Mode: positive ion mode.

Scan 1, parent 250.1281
204.090	999
144.066	748	C6H10NO3+
138.055	524	C7H8NO2+
250.127	501	precursor
137.043	351	C4H9O5+
186.075	278	C8H12NO4+ (loss of C2H8O2)
126.056	270	C6H8NO2+
96.044	193	C5H6NO+
97.029	177	C5H5O2+
204.054	162
231.070	154
152.083	150
218.111	139
145.067	135
130.062	131
197.123	127
165.091	123
158.035	120
213.097	120
79.053	112	C6H7+
171.118	108
223.018	108
117.078	104
187.074	104
95.088	100
152.053	100
150.049	93
164.037	93
178.136	93
207.104	93
240.141	89
172.094	85
189.117	85
214.051	85
126.037	81
151.090	81
Likely formula C10H19NO6 ([M+H]+, ion C10H20NO6+). A better scan would help confirm this. (p = 0.76). Observed at 1.5 min.
Chance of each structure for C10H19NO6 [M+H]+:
  CCOC1OC(CO)C(O)C(O)C1NC(C)=O 0.17
  COC1OC(CO)C(O)C(OC)C1NC(C)=O 0.08
  none of these 0.75

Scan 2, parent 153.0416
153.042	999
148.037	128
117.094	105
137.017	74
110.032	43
Ion formula C5H5N4O2+; adduct and structure open. A better scan would help confirm this. Observed at 1.5 min.

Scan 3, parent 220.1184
220.117	999	precursor
132.103	367	C6H14NO2+ (loss of C3H4O3)
184.096	300	C9H14NO3+ (loss of 2 H2O)
202.108	237	C9H16NO4+ (loss of H2O)
90.055	188	C3H8NO2+
116.035	179	C4H6NO3+
202.145	152
175.086	141
120.078	78
150.060	76
198.122	76
174.132	74
117.073	72
131.069	72	C6H11O3+ (loss of C3H7NO2)
110.060	69	C6H8NO+
192.143	69
146.061	67
156.067	67
187.101	67
151.089	60
107.049	58	C7H7O+
142.081	58
215.073	58
98.023	56	C4H4NO2+
190.035	56
96.079	54
121.080	54
130.109	54
191.080	54
204.079	54
210.094	54
121.994	51
133.059	51
137.051	45
152.044	45
182.081	45
Ion formula probably C9H18NO5+. (p = 0.86). Observed at 1.5 min.
Chance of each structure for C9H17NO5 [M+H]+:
  pantothenic acid, CC(C)(CO)C(O)C(=O)NCCC(=O)O 0.35
  Hyacinthacine c2, OCC1CC(O)C2C(O)C(O)C(CO)N12 0.04
  none of these 0.61

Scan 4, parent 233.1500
233.149	999	precursor
187.141	173
132.102	166	C6H14NO2+
86.096	109	C5H12N+
215.139	95	C10H19N2O3+ (loss of H2O)
172.088	40
225.140	34
142.080	30
193.105	29
129.102	27	C6H13N2O+
142.123	27	C8H16NO+ (loss of C2H5NO3)
120.069	25
199.098	25
115.073	25
201.018	25
137.063	23
97.049	22
152.999	22
167.082	22	C8H11N2O2+ (loss of C2H10O2)
169.132	22	C9H17N2O+ (loss of CH2O2 + H2O)
215.087	22
104.071	21	C4H10NO2+
139.066	21
164.967	21
175.070	20	C6H11N2O4+ (loss of C4H10)
75.061	19
146.083	19
118.088	18	C5H12NO2+
152.031	18
125.999	17
123.050	16
129.061	16
225.100	16
152.964	16
164.095	16
114.066	15
Ion formula probably C10H21N2O4+. Class: Carboxylic acids and derivatives. (p = 0.67). Observed at 1.5 min.
Chance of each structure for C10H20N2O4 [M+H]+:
  2-[(3-amino-2-hydroxybutanoyl)amino]-4-methylpentanoic acid, CC(C)CC(NC(=O)C(O)C(C)N)C(=O)O 0.14
  Threonylleucine, CC(C)CC(NC(=O)C(N)C(C)O)C(=O)O 0.10
  Thr-Ile, CCC(C)C(NC(=O)C(N)C(C)O)C(=O)O 0.04
  none of these 0.72

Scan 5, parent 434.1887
434.188	999	precursor
169.098	120	C8H13N2O2+
201.070	62
392.180	50	C15H30N5O3S2+ (loss of C2H2O)
323.154	43
127.087	41	C6H11N2O+
159.057	34
374.172	27
240.172	27
274.162	26
375.150	24	C15H27N4O3S2+ (loss of C2H5NO)
347.155	22
289.165	22
235.054	21	C11H11N2O2S+
266.099	21	C9H20N3O2S2+
333.134	21	C14H25N2O3S2+
257.199	20	C12H25N4O2+
406.188	20
416.188	19
242.112	18
146.167	18
183.111	17
389.177	17
322.155	16
170.101	16
306.132	16	C12H24N3O2S2+
432.180	16
246.123	15
137.047	15
158.127	14
432.221	14
291.179	13
368.228	13	C17H30N5O4+ (loss of H2S2)
129.143	12
139.084	12
308.206	12
Likely formula C17H31N5O4S2 ([M+H]+, ion C17H32N5O4S2+). A better scan would help confirm this. (p = 0.75). Observed at 1.5 min.

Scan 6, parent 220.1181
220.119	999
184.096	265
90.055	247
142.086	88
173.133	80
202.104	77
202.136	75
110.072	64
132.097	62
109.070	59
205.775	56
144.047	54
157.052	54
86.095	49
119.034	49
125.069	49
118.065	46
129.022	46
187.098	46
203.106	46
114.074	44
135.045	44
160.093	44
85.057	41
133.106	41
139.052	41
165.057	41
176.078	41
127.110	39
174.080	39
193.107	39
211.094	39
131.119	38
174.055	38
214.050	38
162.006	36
Tentatively pantothenic acid, CC(C)(CO)C(O)C(=O)NCCC(=O)O (C9H17NO5, [M+H]+). Observed at 1.5 min.

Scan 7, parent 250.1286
204.085	999	C8H14NO5+ (loss of C2H6O)
126.055	509	C6H8NO2+
186.074	427	C8H12NO4+ (loss of C2H8O2)
138.055	392	C7H8NO2+
144.065	347	C6H10NO3+
137.045	268	C4H9O5+
250.130	164	precursor
168.066	132	C8H10NO3+ (loss of C2H10O3)
130.084	130
206.092	130
128.070	119	C6H10NO2+
226.112	109
110.071	93
215.175	93
86.096	90	C5H12N+
101.057	90
162.059	90
167.074	85
204.022	85
221.100	85	C9H17O6+ (loss of CH3N)
135.003	82
141.057	82
190.074	82
98.102	80
169.082	80
84.043	77	C4H6NO+
159.062	77
170.095	74
173.093	74
120.079	72	C8H10N+
210.051	72
231.028	72
196.060	69
225.076	69
237.126	69
243.140	69
Tentatively CCOC1OC(CO)C(O)C(O)C1NC(C)=O (C10H19NO6, [M+H]+). Class: Organooxygen compounds. A better scan would help confirm this. (p = 0.57). Observed at 1.5 min.
Chance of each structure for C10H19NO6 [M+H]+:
  CCOC1OC(CO)C(O)C(O)C1NC(C)=O 0.57
  none of these 0.43

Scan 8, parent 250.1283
204.091	999
144.065	738	C6H10NO3+
126.055	595	C6H8NO2+
250.132	405
137.045	220	C4H9O5+
186.079	160
96.043	133	C5H6NO+
84.043	99	C4H6NO+
84.080	94	C5H10N+
206.070	94
138.055	91	C7H8NO2+
234.122	91
185.050	86
123.098	84
115.039	79	C5H7O3+
81.073	76
139.058	76
220.096	76
124.018	74
185.135	74
148.052	72
210.080	72
248.148	72
129.113	69
195.130	69
135.066	67	C5H11O4+
169.071	67	C5H13O6+ (loss of C5H7N)
100.020	64
128.042	64
151.032	64
159.098	64
176.025	64
231.096	64
123.044	62	C7H7O2+
134.041	62
214.132	62
Ion formula C10H20NO6+; adduct and structure open. Class: Organooxygen compounds. A better scan would help confirm this. (p = 0.93). Observed at 1.5 min.

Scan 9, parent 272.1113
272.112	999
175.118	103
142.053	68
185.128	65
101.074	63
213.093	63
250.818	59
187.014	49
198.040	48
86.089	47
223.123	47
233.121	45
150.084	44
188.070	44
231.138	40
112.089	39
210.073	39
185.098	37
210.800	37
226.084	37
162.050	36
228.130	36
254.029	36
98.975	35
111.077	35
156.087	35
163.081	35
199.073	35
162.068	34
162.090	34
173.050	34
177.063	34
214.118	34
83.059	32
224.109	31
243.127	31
Ion formula probably C10H19NNaO6+. This ion alone may not settle the call. Observed at 1.5 min.

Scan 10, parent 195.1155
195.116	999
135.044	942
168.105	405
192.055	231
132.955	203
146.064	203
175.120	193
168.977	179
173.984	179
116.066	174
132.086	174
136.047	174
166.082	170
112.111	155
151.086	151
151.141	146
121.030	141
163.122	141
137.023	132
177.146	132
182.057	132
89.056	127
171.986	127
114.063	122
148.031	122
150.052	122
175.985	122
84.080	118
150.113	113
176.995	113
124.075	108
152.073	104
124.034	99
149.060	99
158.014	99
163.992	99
Neutral losses: HCN to 168.105. No confident formula. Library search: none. Observed at 1.5 min.

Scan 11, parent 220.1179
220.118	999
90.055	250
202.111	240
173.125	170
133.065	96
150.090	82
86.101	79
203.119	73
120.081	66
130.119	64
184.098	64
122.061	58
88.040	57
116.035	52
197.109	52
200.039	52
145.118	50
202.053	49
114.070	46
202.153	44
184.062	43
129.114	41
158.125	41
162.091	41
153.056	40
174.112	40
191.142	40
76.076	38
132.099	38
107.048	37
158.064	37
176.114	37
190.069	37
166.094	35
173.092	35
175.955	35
Tentatively pantothenic acid, CC(C)(CO)C(O)C(=O)NCCC(=O)O (C9H17NO5, [M+H]+). Observed at 1.5 min.

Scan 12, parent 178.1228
178.122	999	precursor
119.051	553	C8H7O+ (loss of C3H9N)
86.097	153	C5H12N+ (loss of C6H4O)
108.062	106
97.992	93
134.995	86
139.073	86
117.055	83
146.965	57
136.098	54
84.083	52
137.032	52
157.107	49
141.935	42
142.036	42
160.077	39
142.066	34
Likely formula C11H15NO ([M+H]+, ion C11H16NO+). A better scan would help confirm this. (p = 0.81). Observed at 1.6 min.

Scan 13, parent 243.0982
127.050	999	C5H7N2O2+
117.054	276	C5H9O3+
99.042	109
86.096	98	C5H12N+
197.131	83
129.100	81	C6H13N2O+
128.049	78	C9H6N+
150.079	64
134.099	63
165.093	60
132.100	59
91.051	55	C2H7N2O2+
187.106	52	C8H15N2O3+ (loss of C2O2)
83.060	49	C4H7N2+
179.083	47	C9H11N2O2+ (loss of CH2O2 + H2O)
196.114	47
196.060	46	C9H10NO4+ (loss of CH5NO)
184.082	45
140.032	44
142.103	42
184.122	42
206.046	41
84.081	40
123.097	40
170.916	40
181.041	40
221.100	40
154.045	37
159.093	37
83.083	36
226.064	36
110.024	35
169.034	35
214.117	35
221.018	35
224.220	35
Likely formula C10H14N2O5 ([M+H]+, ion C10H15N2O5+). (p = 0.90). Observed at 1.6 min.
Chance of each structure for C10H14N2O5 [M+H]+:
  Thymidine, Cc1cn(C2CC(O)C(CO)O2)c(=O)[nH]c1=O 0.20
  Cc1cn(C2OCC(O)C2CO)c(=O)nc1O 0.04
  none of these 0.76

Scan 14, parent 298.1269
280.118	999	C14H18NO5+ (loss of H2O)
166.072	727	C5H12NO5+
234.112	420	C13H16NO3+ (loss of CH2O2 + H2O)
296.156	199
156.081	175	C11H10N+
281.116	160
262.112	154
134.099	145
120.081	142	C8H10N+
265.077	136
84.081	133	C5H10N+
152.055	130	C4H10NO5+
181.102	130
162.093	127
291.137	127
244.059	124
260.060	118
280.162	118
278.189	115
279.239	115
284.128	115
181.053	109
130.170	103
191.108	103	C12H15O2+
234.070	103
86.094	100
191.023	100
215.126	100	C11H19O4+ (loss of C3HNO2)
110.095	97	C7H12N+
246.078	97	C13H12NO4+ (loss of CH8O2)
268.091	97
286.142	97
111.072	94
296.122	94
95.050	87	C6H7O+
180.047	87
Likely formula C14H19NO6 ([M+H]+, ion C14H20NO6+). A better scan would help confirm this. (p = 0.72). Observed at 1.6 min.

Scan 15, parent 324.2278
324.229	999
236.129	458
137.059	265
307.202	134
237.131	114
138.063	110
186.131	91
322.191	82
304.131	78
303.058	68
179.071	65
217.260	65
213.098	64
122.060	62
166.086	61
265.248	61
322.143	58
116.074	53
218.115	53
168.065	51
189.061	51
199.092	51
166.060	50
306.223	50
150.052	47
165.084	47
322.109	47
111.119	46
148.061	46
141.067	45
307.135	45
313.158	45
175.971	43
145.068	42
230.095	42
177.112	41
Neutral losses: NH3 to 307.202. Candidate ion formulas, none certain: C17H30N3O3+, score 0.82. If right, neutral C17H29N3O3, [M+H]+. Assuming C17H30N3O3+: assigned ions: 307.202 C17H27N2O3+, 236.129 C13H18NO3+, 179.071 C10H11O3+, 168.065 C8H10NO3+, 166.086 C9H12NO2+, 166.060 C7H8N3O2+, 141.067 C6H9N2O2+, 137.059 C8H9O2+, 122.060 C7H8NO+, 111.119 C8H15+. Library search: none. Observed at 1.6 min.

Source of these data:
Organism or sample type: Mus musculus
Acquired on: maXis
Preparation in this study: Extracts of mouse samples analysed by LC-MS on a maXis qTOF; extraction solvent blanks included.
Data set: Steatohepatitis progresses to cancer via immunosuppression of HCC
Tags: HCC, NAFLD, NASH
MassIVE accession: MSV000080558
